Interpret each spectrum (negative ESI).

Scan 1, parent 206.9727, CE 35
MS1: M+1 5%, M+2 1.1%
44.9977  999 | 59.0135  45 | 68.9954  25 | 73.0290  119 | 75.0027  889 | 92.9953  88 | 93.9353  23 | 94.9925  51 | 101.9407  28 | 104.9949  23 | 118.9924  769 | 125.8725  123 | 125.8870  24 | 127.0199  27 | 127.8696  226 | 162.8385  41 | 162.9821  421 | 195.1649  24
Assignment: Losses from the precursor: CO2 to 162.9821. Retention 6.0 min.

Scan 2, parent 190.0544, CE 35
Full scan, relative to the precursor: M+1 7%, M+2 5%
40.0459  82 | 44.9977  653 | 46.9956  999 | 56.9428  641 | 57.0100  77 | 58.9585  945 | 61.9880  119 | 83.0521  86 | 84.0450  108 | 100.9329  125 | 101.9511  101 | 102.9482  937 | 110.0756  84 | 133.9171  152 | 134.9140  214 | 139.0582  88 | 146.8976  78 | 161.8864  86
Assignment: Composition C7H12NO3S-; not identified further. Some main peaks are unassigned, so the spectrum may be mixed. Retention 6.1 min.

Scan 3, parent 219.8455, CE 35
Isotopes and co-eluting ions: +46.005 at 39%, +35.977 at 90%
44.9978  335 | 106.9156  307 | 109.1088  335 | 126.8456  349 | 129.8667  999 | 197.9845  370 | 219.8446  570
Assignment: Likely inorganic or metal-containing ion. (p = 0.65). Retention 6.1 min.

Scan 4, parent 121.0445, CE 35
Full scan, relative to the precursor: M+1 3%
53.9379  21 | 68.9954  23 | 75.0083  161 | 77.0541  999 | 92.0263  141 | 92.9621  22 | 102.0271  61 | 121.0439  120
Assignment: Losses from the precursor: CO2 to 77.0541. Retention 6.1 min.

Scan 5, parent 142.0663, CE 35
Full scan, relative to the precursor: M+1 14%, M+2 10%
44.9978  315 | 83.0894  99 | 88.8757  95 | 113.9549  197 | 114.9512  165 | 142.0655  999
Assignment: Tentative composition C10H8N-. Retention 6.2 min.

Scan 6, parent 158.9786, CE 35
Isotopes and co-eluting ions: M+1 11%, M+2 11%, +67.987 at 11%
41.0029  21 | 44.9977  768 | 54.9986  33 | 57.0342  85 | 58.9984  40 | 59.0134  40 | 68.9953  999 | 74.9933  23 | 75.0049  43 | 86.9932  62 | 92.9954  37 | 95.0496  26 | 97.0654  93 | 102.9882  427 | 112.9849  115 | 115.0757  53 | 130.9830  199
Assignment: Probably not a sample metabolite as such: magnesium adduct ion, MgC4H2NO3Na-. (p = 0.52). Retention 6.2 min.

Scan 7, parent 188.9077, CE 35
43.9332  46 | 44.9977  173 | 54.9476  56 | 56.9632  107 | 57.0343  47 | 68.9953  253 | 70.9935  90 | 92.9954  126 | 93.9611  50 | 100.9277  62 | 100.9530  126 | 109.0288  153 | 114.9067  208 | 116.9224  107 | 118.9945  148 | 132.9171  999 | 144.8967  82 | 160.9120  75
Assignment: Likely inorganic or metal-containing ion. (p = 0.80) The spectrum may be mixed. Retention 6.3 min.

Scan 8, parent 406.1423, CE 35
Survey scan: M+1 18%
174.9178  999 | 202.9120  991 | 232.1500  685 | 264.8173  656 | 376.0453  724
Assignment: Tentative composition C19H21FN3O6-. Some main peaks are unassigned, so the spectrum may be mixed. Retention 6.3 min.

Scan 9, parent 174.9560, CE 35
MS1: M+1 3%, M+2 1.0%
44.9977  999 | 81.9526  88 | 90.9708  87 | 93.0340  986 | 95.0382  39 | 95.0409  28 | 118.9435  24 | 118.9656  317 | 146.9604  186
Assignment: Likely inorganic or metal-containing ion. This scan alone may not settle the call. (p = 0.78). Retention 6.3 min.

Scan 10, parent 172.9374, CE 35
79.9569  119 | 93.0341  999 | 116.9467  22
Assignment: Likely inorganic or metal-containing ion. This scan alone may not settle the call. (p = 0.78) The spectrum may be mixed. Retention 6.3 min.

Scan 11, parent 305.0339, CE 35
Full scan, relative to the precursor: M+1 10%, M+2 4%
57.0342  51 (C3H5O-) | 68.0720  40 | 79.9569  155 | 101.0239  873 (C4H5O3-) | 102.8630  39 | 116.9954  39 | 118.9658  55 | 122.0365  36 | 122.1054  36 | 123.0445  999 (C7H7O2-) | 146.9602  117 | 163.0757  338 (C10H11O2-) | 174.9560  58 | 207.0652  42 (C11H11O4- loss of H2O4S) | 215.8067  37 | 225.0759  106 (C11H13O5- loss of SO3) | 227.7477  37 | 305.0323  84 (C11H13O8S- precursor)
Assignment: [M-H]- of C11H14O8S; a weak lead is O=C(O)CCC(O)Cc1cc(O)cc(OS(=O)(=O)O)c1 or something close to it. (p = 0.51). Retention 6.3 min.
Possible structures for C11H14O8S [M-H]- (probability): O=C(O)CCC(O)Cc1cc(O)cc(OS(=O)(=O)O)c1: 0.34; 4-Hydroxy-5-(3',4'-dihydroxyphenyl)-valeric acid 4'-sulfate, O=C(O)CCC(O)Cc1ccc(OS(=O)(=O)O)c(O)c1: 0.04; something else: 0.62

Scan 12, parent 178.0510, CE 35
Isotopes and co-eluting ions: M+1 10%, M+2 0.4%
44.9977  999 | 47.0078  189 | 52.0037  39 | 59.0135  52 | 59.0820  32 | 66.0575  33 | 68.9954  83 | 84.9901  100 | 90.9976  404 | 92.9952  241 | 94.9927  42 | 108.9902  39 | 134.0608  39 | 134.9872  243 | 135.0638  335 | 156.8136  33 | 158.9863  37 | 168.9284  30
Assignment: Tentative composition C9H8NO3-. Some main peaks are unassigned, so the spectrum may be mixed. Retention 6.4 min.

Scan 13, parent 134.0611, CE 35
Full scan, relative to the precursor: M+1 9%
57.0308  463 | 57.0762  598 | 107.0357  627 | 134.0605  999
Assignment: Tentative composition C8H8NO-. Possibly formed in the source. Some main peaks are unassigned, so the spectrum may be mixed. Retention 6.4 min.

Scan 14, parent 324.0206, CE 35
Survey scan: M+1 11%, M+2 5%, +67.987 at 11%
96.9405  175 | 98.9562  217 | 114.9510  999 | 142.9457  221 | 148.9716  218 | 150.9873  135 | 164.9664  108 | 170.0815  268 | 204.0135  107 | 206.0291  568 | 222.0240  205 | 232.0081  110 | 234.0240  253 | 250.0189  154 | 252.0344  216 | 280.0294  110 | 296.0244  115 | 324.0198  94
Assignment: Losses from the precursor: CO to 296.0244, CO2 to 280.0294, C2H2O3 to 250.0189. Retention 6.5 min.

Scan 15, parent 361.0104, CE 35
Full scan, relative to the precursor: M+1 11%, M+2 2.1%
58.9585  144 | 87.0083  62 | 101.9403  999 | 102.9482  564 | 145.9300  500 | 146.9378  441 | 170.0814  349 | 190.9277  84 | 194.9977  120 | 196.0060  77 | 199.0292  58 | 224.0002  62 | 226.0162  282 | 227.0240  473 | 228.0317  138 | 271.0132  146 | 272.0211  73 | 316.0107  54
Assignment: Unknown. Retention 6.5 min.

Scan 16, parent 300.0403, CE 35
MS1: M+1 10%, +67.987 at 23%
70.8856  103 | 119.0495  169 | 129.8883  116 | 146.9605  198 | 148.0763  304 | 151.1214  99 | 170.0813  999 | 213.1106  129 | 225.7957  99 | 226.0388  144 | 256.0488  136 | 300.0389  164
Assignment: Composition C8H14NO9S-; not identified further. This scan alone may not settle the call. Some main peaks are unassigned, so the spectrum may be mixed. Retention 6.5 min.

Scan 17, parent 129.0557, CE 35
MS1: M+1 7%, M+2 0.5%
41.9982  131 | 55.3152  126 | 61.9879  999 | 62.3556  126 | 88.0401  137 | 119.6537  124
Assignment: Composition C6H9O3-; not identified further. Some main peaks are unassigned, so the spectrum may be mixed. Retention 6.6 min.

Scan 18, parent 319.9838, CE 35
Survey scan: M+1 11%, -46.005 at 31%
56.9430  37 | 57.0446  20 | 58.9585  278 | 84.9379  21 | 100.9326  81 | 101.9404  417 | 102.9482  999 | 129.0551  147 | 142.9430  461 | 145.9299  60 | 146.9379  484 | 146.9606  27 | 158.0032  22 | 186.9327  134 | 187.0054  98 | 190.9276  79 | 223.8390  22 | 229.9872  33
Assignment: Likely inorganic or metal-containing ion. (p = 0.80). Retention 6.6 min.

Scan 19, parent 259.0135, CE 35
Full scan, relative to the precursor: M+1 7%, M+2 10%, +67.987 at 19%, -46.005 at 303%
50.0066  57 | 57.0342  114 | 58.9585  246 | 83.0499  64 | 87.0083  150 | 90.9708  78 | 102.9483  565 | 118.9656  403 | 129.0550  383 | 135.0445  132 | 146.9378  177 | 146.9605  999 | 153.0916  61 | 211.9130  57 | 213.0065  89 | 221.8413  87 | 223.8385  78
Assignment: Likely inorganic or metal-containing ion. (p = 0.80). Retention 6.6 min.

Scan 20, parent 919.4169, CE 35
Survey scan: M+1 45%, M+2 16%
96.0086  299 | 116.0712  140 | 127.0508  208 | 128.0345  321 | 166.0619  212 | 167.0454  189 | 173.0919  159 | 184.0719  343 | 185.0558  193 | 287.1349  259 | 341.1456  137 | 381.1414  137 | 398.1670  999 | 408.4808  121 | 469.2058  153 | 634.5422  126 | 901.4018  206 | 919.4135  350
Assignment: Losses from the precursor: H2O to 901.4018. Retention 6.8 min.

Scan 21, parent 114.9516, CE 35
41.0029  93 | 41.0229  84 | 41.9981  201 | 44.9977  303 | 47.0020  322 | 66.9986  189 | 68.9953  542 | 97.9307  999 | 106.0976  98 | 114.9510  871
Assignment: Unassigned. Retention 6.8 min.

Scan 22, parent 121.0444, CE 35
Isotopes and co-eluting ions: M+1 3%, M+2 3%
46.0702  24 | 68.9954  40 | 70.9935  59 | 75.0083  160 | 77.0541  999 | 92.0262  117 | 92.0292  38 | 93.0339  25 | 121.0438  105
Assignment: Losses from the precursor: CO2 to 77.0541. Retention 6.8 min.

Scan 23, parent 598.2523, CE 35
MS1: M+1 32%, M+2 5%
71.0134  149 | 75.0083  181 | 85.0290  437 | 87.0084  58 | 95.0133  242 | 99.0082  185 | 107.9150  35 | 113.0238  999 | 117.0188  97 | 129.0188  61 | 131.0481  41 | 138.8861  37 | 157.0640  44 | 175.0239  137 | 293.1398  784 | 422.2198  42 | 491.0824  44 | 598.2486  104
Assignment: No annotation. Retention 6.9 min.

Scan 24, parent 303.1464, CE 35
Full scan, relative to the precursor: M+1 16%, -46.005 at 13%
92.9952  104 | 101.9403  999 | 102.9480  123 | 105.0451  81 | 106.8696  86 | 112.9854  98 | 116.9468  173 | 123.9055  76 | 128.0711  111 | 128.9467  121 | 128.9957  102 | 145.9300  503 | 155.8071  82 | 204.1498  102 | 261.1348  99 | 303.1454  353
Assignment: No confident match or formula. Retention 7.0 min.

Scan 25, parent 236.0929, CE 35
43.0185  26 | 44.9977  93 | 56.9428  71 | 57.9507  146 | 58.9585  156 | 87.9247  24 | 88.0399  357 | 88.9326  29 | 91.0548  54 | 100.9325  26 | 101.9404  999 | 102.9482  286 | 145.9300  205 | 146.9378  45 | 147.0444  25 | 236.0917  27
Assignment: Likely formula C12H15NO4 ([M-H]-, ion C12H14NO4-). Some main peaks are unassigned, so the spectrum may be mixed. The spectrum may be mixed. Retention 7.1 min.

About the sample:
Organism or sample type: Homo sapiens
Mass spectrometer: Thermo Orbitrap Fusion Lumos Tribrid
Study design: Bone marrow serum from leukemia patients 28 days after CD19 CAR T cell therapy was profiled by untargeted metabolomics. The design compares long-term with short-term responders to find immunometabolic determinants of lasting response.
Sample metadata: material: bone marrow serum; clinical group: leukemia, long-term responder to CD19 CAR T therapy; treatment: CD19 CAR T cell therapy; time: day 28 after CAR T infusion; method: reversed-phase negative
Study: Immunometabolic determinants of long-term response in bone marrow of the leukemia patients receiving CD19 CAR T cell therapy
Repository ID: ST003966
